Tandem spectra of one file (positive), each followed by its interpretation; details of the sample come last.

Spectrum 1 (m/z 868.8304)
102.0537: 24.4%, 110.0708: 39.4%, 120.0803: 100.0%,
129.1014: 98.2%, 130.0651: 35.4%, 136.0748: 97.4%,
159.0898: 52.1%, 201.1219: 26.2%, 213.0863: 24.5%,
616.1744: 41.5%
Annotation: Small ions: 130.0651 C9H8N+, 102.0537 C4H8NO2+. Often a marker: 130.0651 (indole methylene); isomers are possible. Observed at 432 s.

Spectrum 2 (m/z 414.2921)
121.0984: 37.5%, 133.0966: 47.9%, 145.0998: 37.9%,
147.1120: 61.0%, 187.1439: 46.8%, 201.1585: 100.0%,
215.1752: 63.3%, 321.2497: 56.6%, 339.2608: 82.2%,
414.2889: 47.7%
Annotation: Precursor loses C2H5NO2 to 339.2608. Observed at 421 s.

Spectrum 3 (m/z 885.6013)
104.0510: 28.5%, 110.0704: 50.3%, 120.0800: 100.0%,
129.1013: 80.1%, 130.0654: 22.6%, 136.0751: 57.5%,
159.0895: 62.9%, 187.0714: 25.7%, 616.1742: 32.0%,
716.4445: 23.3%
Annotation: Small ions: 130.0654 C9H8N+. Often a marker: 130.0654 (indole methylene); isomers are possible. Observed at 455 s.

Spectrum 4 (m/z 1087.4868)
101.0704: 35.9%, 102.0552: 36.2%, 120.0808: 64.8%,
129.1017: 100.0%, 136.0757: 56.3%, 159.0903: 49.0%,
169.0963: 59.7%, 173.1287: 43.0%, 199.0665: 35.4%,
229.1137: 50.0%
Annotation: Small ions: 136.0757 C8H10NO+, 102.0552 C4H8NO2+, 101.0704 C4H9N2O+. Often a marker: 136.0757 (tyrosine immonium); isomers are possible. Observed at 460 s.

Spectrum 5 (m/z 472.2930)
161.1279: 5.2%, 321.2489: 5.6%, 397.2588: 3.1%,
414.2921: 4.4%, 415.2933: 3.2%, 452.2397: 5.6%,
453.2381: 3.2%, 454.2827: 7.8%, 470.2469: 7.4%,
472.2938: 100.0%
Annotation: Precursor loses H2O to 454.2827, C2H5NO2 to 397.2588. Observed at 422 s.

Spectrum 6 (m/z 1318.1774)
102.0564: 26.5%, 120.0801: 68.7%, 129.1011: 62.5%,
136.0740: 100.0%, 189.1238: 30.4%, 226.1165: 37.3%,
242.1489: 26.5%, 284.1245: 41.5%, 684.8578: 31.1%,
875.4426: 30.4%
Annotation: No annotation. Observed at 415 s.

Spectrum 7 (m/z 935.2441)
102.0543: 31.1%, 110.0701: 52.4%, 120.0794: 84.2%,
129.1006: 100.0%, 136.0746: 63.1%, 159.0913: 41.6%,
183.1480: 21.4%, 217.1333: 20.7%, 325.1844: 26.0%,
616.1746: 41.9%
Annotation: Small ions: 102.0543 C4H8NO2+. Observed at 455 s.

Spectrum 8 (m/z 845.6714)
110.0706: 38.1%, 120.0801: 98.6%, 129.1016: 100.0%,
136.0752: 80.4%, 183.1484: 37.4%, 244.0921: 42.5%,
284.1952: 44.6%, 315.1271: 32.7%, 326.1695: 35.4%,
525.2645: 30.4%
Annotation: No confident match or formula. Observed at 439 s.

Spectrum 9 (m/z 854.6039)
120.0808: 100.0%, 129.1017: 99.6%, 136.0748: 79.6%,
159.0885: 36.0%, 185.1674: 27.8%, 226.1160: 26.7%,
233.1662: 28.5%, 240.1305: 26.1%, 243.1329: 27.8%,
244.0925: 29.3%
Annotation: Unassigned. Observed at 463 s.

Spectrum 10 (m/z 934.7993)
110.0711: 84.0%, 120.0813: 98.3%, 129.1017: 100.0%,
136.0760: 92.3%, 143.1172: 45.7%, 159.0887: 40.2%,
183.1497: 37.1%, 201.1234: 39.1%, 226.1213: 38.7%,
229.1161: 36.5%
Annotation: Small ions: 136.0760 C8H10NO+. Often a marker: 136.0760 (tyrosine immonium); isomers are possible. Observed at 431 s.

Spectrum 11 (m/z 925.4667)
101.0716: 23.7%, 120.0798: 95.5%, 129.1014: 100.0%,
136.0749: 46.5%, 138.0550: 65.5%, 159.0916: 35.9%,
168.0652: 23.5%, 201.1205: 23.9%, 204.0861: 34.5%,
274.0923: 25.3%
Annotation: Small ions: 138.0550 C7H8NO2+, 101.0716 C4H9N2O+. Observed at 466 s.

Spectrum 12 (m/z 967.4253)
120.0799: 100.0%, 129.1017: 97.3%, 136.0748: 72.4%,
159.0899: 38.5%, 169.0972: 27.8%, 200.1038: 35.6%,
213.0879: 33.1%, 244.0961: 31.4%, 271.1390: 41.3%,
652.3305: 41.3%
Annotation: Unknown. Observed at 457 s.

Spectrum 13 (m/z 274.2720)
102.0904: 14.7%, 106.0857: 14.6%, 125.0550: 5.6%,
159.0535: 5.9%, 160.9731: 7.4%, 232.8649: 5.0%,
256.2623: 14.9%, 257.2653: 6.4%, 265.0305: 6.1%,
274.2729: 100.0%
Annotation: Ion formula probably C16H36NO2+. Observed at 416 s.

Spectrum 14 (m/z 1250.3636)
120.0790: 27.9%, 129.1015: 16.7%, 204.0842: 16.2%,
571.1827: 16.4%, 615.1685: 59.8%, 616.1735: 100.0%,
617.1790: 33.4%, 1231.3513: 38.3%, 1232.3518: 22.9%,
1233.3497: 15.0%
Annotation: Precursor loses H2O to 1232.3518. Observed at 442 s.

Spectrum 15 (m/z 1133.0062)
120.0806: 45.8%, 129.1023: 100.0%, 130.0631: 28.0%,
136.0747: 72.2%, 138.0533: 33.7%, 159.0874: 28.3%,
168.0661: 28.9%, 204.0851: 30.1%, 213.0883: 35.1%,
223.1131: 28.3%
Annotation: Unknown. Observed at 463 s.

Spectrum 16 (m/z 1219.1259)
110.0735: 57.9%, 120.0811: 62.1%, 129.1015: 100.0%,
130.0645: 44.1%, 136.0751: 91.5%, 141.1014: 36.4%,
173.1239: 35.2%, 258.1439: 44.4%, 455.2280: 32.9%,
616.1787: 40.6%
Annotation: Small ions: 130.0645 C9H8N+. Often a marker: 130.0645 (indole methylene); isomers are possible. Observed at 458 s.

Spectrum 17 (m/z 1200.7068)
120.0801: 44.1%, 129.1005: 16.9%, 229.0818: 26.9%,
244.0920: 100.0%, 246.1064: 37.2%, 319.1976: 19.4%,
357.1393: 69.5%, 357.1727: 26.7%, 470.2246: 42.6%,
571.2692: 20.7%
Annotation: Not annotated. Observed at 416 s.

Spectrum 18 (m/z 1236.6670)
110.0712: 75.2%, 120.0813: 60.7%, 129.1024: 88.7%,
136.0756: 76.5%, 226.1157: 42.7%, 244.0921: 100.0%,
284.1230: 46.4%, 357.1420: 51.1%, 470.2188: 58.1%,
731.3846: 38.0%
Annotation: No confident match or formula. Observed at 417 s.

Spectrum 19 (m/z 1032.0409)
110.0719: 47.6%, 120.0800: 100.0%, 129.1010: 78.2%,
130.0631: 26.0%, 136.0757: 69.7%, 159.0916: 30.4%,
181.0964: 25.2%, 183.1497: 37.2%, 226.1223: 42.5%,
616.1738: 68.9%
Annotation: Small ions: 136.0757 C8H10NO+. Often a marker: 136.0757 (tyrosine immonium); isomers are possible. Observed at 432 s.

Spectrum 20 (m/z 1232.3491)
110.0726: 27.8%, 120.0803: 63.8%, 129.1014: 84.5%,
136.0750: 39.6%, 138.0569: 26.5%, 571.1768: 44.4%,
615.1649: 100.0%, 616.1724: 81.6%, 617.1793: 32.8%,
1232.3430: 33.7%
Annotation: No confident match or formula. Observed at 454 s.

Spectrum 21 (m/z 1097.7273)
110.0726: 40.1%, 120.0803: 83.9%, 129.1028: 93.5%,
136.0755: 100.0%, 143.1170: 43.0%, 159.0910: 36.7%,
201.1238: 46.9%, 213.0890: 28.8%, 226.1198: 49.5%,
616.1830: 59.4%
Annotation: Unassigned. Observed at 430 s.

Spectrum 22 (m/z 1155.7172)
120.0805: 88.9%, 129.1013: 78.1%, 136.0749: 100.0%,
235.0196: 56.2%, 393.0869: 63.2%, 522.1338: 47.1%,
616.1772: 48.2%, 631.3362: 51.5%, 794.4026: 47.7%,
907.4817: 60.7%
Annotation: Not annotated. Observed at 435 s.

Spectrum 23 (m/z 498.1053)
129.0696: 32.0% [C10H9+], 141.0165: 9.0% [C6H5O4+], 158.9755: 100.0% [C7H5Cl2+],
159.9798: 8.3%, 160.9718: 58.9% [C4HO7+], 206.0647: 8.6% [C7H12NO6+],
224.0742: 7.3% [C7H14NO7+], 275.0379: 43.6% [C16H13Cl2+], 276.0384: 12.6%,
277.0337: 41.9% [C13H9O7+]
Annotation: Ion formula probably C23H26Cl2NO7+. (p = 0.59). Observed at 451 s.

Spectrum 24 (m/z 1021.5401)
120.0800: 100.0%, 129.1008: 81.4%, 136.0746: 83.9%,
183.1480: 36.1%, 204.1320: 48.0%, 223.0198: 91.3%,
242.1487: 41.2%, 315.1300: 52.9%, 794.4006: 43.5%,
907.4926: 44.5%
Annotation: No annotation. Observed at 435 s.

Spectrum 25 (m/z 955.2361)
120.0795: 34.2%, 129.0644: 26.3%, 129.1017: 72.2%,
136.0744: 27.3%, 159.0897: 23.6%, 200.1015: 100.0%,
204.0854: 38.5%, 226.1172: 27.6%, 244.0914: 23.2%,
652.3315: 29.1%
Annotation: Unassigned. Observed at 465 s.

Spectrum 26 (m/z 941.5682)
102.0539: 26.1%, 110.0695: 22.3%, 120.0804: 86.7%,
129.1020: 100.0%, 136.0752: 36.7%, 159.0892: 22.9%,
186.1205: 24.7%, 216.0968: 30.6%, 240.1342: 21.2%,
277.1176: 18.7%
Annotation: Small ions: 102.0539 C4H8NO2+. Observed at 458 s.

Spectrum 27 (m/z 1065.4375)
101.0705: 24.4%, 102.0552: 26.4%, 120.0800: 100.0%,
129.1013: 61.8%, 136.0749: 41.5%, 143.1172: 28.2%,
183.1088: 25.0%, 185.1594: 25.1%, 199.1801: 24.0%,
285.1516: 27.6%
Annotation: Small ions: 102.0552 C4H8NO2+, 101.0705 C4H9N2O+. Observed at 461 s.

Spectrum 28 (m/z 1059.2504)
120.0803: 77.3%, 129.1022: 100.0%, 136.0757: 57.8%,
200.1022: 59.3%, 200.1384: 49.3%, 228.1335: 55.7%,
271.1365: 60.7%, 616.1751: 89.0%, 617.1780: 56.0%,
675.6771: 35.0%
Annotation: Small ions: 136.0757 C8H10NO+. Often a marker: 136.0757 (tyrosine immonium); isomers are possible. Observed at 444 s.

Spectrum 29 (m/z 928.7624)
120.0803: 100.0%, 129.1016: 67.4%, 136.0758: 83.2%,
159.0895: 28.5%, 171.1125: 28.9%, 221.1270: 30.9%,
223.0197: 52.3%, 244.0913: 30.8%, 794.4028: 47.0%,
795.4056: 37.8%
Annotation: Small ions: 136.0758 C8H10NO+. Often a marker: 136.0758 (tyrosine immonium); isomers are possible. Observed at 433 s.

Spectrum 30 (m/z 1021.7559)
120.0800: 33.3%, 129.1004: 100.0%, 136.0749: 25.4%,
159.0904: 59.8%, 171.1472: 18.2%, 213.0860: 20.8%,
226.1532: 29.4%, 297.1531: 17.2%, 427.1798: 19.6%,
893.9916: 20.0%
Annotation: Not annotated. Observed at 419 s.

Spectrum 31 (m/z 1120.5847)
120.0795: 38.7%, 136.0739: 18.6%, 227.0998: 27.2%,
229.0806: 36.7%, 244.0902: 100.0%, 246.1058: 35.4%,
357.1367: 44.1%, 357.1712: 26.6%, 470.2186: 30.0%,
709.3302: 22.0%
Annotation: Unassigned. Observed at 418 s.

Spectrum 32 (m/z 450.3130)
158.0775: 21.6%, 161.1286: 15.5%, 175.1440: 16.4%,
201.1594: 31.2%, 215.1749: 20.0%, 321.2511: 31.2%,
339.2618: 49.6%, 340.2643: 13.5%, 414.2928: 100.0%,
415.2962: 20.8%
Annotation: Composition C33H40N+; not identified further. May be an in-source fragment. Much of the strong signal is not assigned to this ion. Observed at 421 s.

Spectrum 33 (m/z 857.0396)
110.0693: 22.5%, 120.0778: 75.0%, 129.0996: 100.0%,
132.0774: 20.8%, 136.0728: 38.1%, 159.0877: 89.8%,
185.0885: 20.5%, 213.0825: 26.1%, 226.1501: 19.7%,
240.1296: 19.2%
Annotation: Not annotated. Observed at 419 s.

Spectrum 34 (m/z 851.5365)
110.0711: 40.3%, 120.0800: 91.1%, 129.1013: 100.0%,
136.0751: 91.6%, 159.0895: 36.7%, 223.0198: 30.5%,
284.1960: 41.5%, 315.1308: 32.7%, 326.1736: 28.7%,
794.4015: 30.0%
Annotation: No confident match or formula. Observed at 435 s.

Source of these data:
Organism: Homo sapiens
MS platform: maXis
Preparation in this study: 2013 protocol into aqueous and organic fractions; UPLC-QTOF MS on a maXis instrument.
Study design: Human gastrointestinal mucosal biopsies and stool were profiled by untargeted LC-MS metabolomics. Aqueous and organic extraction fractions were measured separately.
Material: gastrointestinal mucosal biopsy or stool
Method: aqueous extract, maXis
Dataset: Human dataset
Tags: Human, Gastrointestinal tract
Repository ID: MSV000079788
